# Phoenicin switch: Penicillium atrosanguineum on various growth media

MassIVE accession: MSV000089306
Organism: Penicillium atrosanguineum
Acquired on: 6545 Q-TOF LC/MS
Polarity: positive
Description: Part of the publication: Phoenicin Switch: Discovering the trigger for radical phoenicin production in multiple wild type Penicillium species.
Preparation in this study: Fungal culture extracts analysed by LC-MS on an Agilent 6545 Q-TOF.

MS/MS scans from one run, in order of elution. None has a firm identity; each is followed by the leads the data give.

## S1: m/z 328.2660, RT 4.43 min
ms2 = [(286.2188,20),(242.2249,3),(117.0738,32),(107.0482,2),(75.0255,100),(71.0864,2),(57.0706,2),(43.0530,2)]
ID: Formula candidates: C19H38NOS+ 0.33. Mass differences fit C3H6 to 286.2188.

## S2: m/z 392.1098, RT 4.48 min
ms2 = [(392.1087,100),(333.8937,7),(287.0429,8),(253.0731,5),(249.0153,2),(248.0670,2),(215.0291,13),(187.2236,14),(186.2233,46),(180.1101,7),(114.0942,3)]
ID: The ion is C20H19NNaO6+. Another ion of the same compound would help confirm this.

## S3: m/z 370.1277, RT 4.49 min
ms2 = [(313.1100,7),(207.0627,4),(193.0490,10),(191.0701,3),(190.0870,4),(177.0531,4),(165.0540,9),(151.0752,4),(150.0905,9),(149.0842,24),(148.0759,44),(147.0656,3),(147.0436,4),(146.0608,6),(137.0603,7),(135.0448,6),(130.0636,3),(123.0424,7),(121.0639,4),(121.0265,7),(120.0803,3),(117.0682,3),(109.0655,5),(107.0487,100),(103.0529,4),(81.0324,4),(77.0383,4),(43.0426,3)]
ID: Likely formula C20H19NO6 ([M+H]+, ion C20H20NO6+).
Peaks: 193.0490 = C10H9O4+ (C10H11NO2 lost) | 177.0531 = C10H9O3+ (C10H11NO3 lost) | 165.0540 = C9H9O3+ | 151.0752 = C9H11O2+ | 148.0759 = C9H10NO+ | 137.0603 = C8H9O2+ | 109.0655 = C7H9O+ | 107.0487 = C7H7O+ | 103.0529 = C8H7+ | 77.0383 = C6H5+

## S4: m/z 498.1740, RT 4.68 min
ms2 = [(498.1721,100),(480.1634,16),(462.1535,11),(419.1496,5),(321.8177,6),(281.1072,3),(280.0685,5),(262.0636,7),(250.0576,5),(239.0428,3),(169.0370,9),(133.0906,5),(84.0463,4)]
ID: Likely formula C25H25N5O5 ([M+Na]+, ion C25H25N5NaO5+). Class: Diazanaphthalenes. Another ion of the same compound would help confirm this.
Peaks: 498.1721 = precursor | 480.1634 = C25H23N5NaO4+ (H2O lost) | 281.1072 = C20H13N2+ | 169.0370 = C8H6N2NaO+

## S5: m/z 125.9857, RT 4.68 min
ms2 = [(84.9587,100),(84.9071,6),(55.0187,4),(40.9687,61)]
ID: Reads as inorganic or metal-containing ion.

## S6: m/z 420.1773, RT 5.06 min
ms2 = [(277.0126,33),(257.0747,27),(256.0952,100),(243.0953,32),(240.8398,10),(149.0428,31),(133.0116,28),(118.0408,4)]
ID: The ion is C23H27NNaO5+. Another ion of the same compound would help confirm this.

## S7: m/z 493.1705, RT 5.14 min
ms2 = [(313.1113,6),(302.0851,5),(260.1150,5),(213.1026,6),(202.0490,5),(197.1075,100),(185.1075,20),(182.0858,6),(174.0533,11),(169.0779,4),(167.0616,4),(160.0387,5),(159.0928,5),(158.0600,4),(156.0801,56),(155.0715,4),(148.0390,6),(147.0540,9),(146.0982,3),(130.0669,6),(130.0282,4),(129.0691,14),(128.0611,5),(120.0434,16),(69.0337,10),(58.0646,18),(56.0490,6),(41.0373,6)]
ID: Likely formula C25H24N4O7 ([M+H]+, ion C25H25N4O7+).
Peaks: 313.1113 = C12H17N4O6+ (C13H8O lost) | 213.1026 = C13H13N2O+ | 202.0490 = C11H8NO3+ | 197.1075 = C13H13N2+ | 185.1075 = C12H13N2+ | 160.0387 = C9H6NO2+ | 156.0801 = C11H10N+ | 148.0390 = C8H6NO2+ | 147.0540 = C8H7N2O+ | 129.0691 = C10H9+ | 120.0434 = C7H6NO+ | 69.0337 = C4H5O+ | 58.0646 = C3H8N+ | 56.0490 = C3H6N+

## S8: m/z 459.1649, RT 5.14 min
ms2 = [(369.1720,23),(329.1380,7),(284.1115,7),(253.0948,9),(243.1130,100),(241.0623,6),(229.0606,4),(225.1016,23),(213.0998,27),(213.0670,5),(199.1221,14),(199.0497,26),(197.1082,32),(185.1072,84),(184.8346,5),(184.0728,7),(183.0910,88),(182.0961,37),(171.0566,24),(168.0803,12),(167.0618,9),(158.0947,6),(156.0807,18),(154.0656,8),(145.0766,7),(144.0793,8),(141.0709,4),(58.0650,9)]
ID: Likely formula C25H22N4O5 ([M+H]+, ion C25H23N4O5+).
Peaks: 369.1720 = C23H21N4O+ (C2H2O4 lost) | 253.0948 = C15H13N2O2+ | 243.1130 = C14H15N2O2+ | 229.0606 = C12H9N2O3+ | 225.1016 = C14H13N2O+ | 213.0998 = C10H15NO4+• | 199.1221 = C13H15N2+ | 199.0497 = C11H7N2O2+ | 185.1072 = C12H13N2+ | 183.0910 = C12H11N2+ | 182.0961 = C13H12N+ | 168.0803 = C12H10N+ | 156.0807 = C11H10N+ | 154.0656 = C11H8N+ | 145.0766 = C9H9N2+ | 144.0793 = C10H10N+ | 58.0650 = C3H8N+
Possible structures (probability): CC(=O)c1nc2ccccc2c(=O)n1C1CC2(OC1=O)c1ccccc1N1C(=O)C(C)(C)NC12 as [M+H]+ (0.19) | CC(=O)N1C2N(C(=O)C1(C)C)c1ccccc1C21CC(n2cnc3ccccc3c2=O)C(=O)O1 as [M+H]+ (in silico) (0.05) | CC(=O)c1nc2ccccc2c(=O)n1C(CC1(O)c2ccccc2N2C(=O)C(C)(C)NC21)C(=O)O as [M+H-H2O]+ (0.04) | not listed (0.72)

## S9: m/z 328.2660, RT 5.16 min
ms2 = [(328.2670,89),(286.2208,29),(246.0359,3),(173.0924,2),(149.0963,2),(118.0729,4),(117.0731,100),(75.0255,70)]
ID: Formula candidates: C19H38NOS+ 0.31.

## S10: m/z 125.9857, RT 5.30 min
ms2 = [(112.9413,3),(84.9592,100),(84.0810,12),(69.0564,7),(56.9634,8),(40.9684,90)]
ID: Reads as inorganic or metal-containing ion.

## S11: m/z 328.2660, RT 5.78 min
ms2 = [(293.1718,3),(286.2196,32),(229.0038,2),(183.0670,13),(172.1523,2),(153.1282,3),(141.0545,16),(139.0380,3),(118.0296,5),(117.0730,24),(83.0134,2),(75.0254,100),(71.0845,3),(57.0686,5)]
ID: Formula candidates: C19H38NOS+ 0.19. Mass differences fit C3H6 to 286.2196.

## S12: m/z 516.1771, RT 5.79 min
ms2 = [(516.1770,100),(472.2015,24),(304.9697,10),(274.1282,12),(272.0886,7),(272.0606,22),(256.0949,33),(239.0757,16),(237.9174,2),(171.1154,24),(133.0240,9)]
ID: Tentative composition C28H31KNO6+. Another ion of the same compound would help confirm this.
Peaks: 516.1770 = precursor | 274.1282 = C12H20NO6+ | 272.0886 = C10H19KNO5+ | 171.1154 = C13H15+

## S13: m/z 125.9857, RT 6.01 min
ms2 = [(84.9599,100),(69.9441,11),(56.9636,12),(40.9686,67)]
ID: Reads as inorganic or metal-containing ion.

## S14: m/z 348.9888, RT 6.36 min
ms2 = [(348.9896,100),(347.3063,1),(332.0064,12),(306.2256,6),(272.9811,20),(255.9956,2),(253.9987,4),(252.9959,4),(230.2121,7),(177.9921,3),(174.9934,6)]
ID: Tentative composition C9H18Cl3NaO4P+. This scan alone may not settle the call.

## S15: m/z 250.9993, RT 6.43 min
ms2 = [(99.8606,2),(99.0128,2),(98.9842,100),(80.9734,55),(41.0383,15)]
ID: Likely formula C6H13Cl2O4P ([M+H]+, ion C6H14Cl2O4P+).

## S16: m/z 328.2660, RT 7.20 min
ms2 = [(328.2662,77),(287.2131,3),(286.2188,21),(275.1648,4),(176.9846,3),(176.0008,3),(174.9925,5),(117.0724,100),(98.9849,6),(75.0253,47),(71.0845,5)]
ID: Formula candidates: C19H38NOS+ 0.34. Mass differences fit C3H6 to 286.2188. Low-mass fragments fit 71.0845 C5H11+.

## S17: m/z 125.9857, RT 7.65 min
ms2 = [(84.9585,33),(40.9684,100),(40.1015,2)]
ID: Reads as inorganic or metal-containing ion. This scan alone may not settle the call.

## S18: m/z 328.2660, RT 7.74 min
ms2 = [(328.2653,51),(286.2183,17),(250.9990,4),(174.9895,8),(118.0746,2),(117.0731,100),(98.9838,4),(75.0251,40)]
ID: Formula candidates: C19H38NOS+ 0.30. Mass differences fit C3H6 to 286.2183.

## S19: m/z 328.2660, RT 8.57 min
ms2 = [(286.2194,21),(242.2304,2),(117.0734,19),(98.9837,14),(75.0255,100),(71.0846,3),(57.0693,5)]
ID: Formula candidates: C19H38NOS+ 0.34. Mass differences fit C3H6 to 286.2194. Low-mass fragments fit 57.0693 C4H9+.
